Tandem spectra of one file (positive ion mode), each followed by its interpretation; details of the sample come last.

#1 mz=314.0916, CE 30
mz:97.0283 int:62 <C5H5O2+>
mz:136.0618 int:100 <C5H6N5+>
mz:143.0161 int:3
mz:164.0567 int:11 <C6H6N5O+>
mz:178.0723 int:6 <C7H8N5O+>
mz:179.0371 int:4
mz:229.1190 int:5
mz:229.1229 int:13
mz:229.1257 int:18
mz:229.1299 int:20
mz:229.1330 int:19
mz:229.1357 int:17
mz:229.1394 int:7
mz:229.1415 int:3
mz:296.0810 int:7 <C11H14N5O3S+ (loss of H2O)>
mz:314.0917 int:78 <C11H16N5O4S+ precursor>
Call: [M+H]+ of C11H15N5O4S; best candidate, uncertain: 5'-Deoxy-5'-(methylsulfinyl)adenosine, C[S+]([O-])CC1OC(n2cnc3c(N)ncnc32)C(O)C1O. Class: 5'-deoxyribonucleosides. (p = 0.69).
Ranked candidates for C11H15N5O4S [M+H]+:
- 69% 5'-Deoxy-5'-(methylsulfinyl)adenosine, C[S+]([O-])CC1OC(n2cnc3c(N)ncnc32)C(O)C1O
- 31% something else

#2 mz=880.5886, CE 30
mz:229.1299 int:54
mz:575.5043 int:25 <C37H67O4+>
mz:603.5344 int:100 <C39H71O4+>
Call: Tentative composition C45H87NO13P+. (p = 0.81).

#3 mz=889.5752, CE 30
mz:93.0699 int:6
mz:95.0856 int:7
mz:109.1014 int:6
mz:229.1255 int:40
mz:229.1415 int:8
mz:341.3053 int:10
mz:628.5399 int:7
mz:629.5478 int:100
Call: Low-mass fragments fit 109.1014 C8H13+, 95.0856 C7H11+, 93.0699 C7H9+.

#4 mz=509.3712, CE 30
mz:60.0807 int:3
mz:86.0963 int:16 <C5H12N+>
mz:124.9998 int:9 <C2H6O4P+>
mz:184.0732 int:100 <C5H15NO4P+>
mz:229.1252 int:3
mz:229.1300 int:4
mz:229.1339 int:4
mz:509.3713 int:61 <C25H54N2O6P+ precursor>
Call: Likely formula C25H53N2O6P ([M+H]+, ion C25H54N2O6P+). (p = 0.77).
Ranked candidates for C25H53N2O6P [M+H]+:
- 6% CCCCCCCCCCCCCCCC(=O)NCC(COP(=O)([O-])OCC[N+](C)(C)C)OC
- 94% something else

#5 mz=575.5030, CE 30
mz:63.9454 int:4
mz:67.0542 int:8 <C5H7+>
mz:69.0699 int:8 <C5H9+>
mz:79.0542 int:2 <C6H7+>
mz:81.0698 int:10 <C6H9+>
mz:83.0854 int:8 <C6H11+>
mz:93.0698 int:4 <C7H9+>
mz:95.0854 int:11 <C7H11+>
mz:97.1011 int:4 <C7H13+>
mz:109.1011 int:4 <C8H13+>
mz:121.1012 int:7 <C9H13+>
mz:123.1168 int:2 <C9H15+>
mz:135.1165 int:3 <C10H15+>
mz:229.1230 int:7
mz:229.1252 int:4
mz:229.1301 int:29
mz:229.1329 int:18
mz:229.1387 int:6
mz:575.5028 int:100 <C37H67O4+ precursor>
Call: Tentative composition C37H67O4+. (p = 0.51).

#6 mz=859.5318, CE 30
mz:229.1357 int:14
mz:313.2747 int:15
mz:599.5029 int:100 <C39H67O4+>
mz:859.5265 int:40 <C45H80O13P+ precursor>
Call: Likely formula C45H79O13P ([M+H]+, ion C45H80O13P+). Class: Glycerophospholipids. (p = 0.81).

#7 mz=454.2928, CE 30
mz:57.0699 int:8 <C4H9+>
mz:62.0601 int:20 <C2H8NO+>
mz:86.0964 int:8 <C5H12N+>
mz:104.1069 int:45 <C5H14NO+>
mz:125.0000 int:8 <C2H6O4P+>
mz:184.0736 int:13 <C5H15NO4P+>
mz:229.1195 int:30
mz:229.1223 int:63
mz:229.1254 int:88
mz:229.1299 int:74
mz:229.1335 int:100
mz:229.1365 int:68
mz:229.1391 int:39
mz:229.1416 int:14
mz:282.2794 int:8 <C18H36NO+>
mz:313.2738 int:59 <C19H37O3+>
mz:436.2817 int:28 <C21H43NO6P+ (loss of H2O)>
mz:454.2926 int:53 <C21H45NO7P+ precursor>
Call: Tentative composition C21H45NO7P+. Class: Glycerophospholipids. (p = 0.79).

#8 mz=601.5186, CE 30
mz:67.0542 int:8 <C5H7+>
mz:69.0699 int:4 <C5H9+>
mz:71.0855 int:3 <C5H11+>
mz:79.0542 int:4 <C6H7+>
mz:81.0698 int:11 <C6H9+>
mz:83.0854 int:4 <C6H11+>
mz:85.1011 int:2 <C6H13+>
mz:89.0596 int:4
mz:91.0542 int:2 <C7H7+>
mz:93.0698 int:6 <C7H9+>
mz:95.0854 int:11 <C7H11+>
mz:97.0649 int:1 <C6H9O+>
mz:97.1010 int:3 <C7H13+>
mz:105.0698 int:2 <C8H9+>
mz:107.0855 int:3 <C8H11+>
mz:109.1012 int:4 <C8H13+>
mz:119.0855 int:2 <C9H11+>
mz:121.1012 int:3 <C9H13+>
mz:123.1169 int:1 <C9H15+>
mz:133.0859 int:2
mz:135.1169 int:2 <C10H15+>
mz:229.1215 int:7
mz:229.1258 int:9
mz:229.1298 int:16
mz:229.1340 int:11
mz:229.1375 int:7
mz:313.2734 int:3 <C19H37O3+>
mz:339.2899 int:2 <C21H39O3+>
mz:592.9252 int:4
mz:601.5186 int:100 <C39H69O4+ precursor>
Call: Tentative composition C39H69O4+. This spectrum alone may not be enough to confirm it. (p = 0.67).

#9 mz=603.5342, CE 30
mz:67.0542 int:7 <C5H7+>
mz:67.0601 int:5
mz:69.0699 int:8 <C5H9+>
mz:71.0855 int:2 <C5H11+>
mz:79.0541 int:4 <C6H7+>
mz:81.0698 int:11 <C6H9+>
mz:83.0854 int:7 <C6H11+>
mz:93.0698 int:4 <C7H9+>
mz:95.0854 int:10 <C7H11+>
mz:97.1010 int:5 <C7H13+>
mz:107.0854 int:3 <C8H11+>
mz:109.1011 int:4 <C8H13+>
mz:111.1169 int:1 <C8H15+>
mz:121.1011 int:4 <C9H13+>
mz:123.1169 int:2 <C9H15+>
mz:135.1168 int:3 <C10H15+>
mz:149.1325 int:1 <C11H17+>
mz:229.1209 int:6
mz:229.1237 int:11
mz:229.1298 int:14
mz:229.1321 int:2
mz:229.1359 int:10
mz:229.1388 int:5
mz:229.1411 int:3
mz:265.2527 int:2 <C18H33O+>
mz:603.5338 int:100 <C39H71O4+ precursor>
Call: Tentative composition C39H71O4+. (p = 0.58).

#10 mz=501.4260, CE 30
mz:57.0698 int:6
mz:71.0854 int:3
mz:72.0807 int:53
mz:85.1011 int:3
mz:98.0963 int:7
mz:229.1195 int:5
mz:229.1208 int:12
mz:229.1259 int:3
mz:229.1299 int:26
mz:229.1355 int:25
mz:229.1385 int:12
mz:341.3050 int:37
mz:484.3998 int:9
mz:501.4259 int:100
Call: Mass differences fit NH3 to 484.3998. Low-mass fragments fit 98.0963 C6H12N+, 85.1011 C6H13+, 72.0807 C4H10N+, 71.0854 C5H11+, 57.0698 C4H9+.

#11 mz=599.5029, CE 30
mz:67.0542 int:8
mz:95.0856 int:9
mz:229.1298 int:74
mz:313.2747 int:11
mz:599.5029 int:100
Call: Tentative composition C39H67O4+.

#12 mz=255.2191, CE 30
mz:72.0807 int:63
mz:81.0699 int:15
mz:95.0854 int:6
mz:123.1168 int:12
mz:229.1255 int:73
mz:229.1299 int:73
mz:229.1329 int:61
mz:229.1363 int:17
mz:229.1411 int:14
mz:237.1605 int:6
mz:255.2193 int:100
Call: Low-mass fragments fit 72.0807 C4H10N+.

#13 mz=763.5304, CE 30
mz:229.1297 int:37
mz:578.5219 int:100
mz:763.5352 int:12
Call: The ion is C40H77NO10P+. The selected precursor is its M+1 isotope peak.

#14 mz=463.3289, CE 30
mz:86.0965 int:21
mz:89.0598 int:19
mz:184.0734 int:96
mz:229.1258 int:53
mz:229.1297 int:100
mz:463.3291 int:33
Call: Low-mass fragments fit 89.0598 C4H9O2+, 86.0965 C5H12N+. Possible markers: 89.0598 (polyethylene glycol unit).

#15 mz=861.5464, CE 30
mz:95.0855 int:13 <C7H11+>
mz:229.1129 int:10
mz:229.1242 int:12
mz:229.1304 int:17
mz:601.5178 int:100 <C39H69O4+>
mz:861.5391 int:8 <C45H82O13P+ precursor>
Call: Likely formula C45H81O13P ([M+H]+, ion C45H82O13P+). (p = 0.81).

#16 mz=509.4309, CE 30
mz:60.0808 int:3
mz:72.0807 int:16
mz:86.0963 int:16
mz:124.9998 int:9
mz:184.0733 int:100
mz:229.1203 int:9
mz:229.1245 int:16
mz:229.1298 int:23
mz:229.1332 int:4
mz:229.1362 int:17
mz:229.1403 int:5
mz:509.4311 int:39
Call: Low-mass fragments fit 86.0963 C5H12N+, 72.0807 C4H10N+.
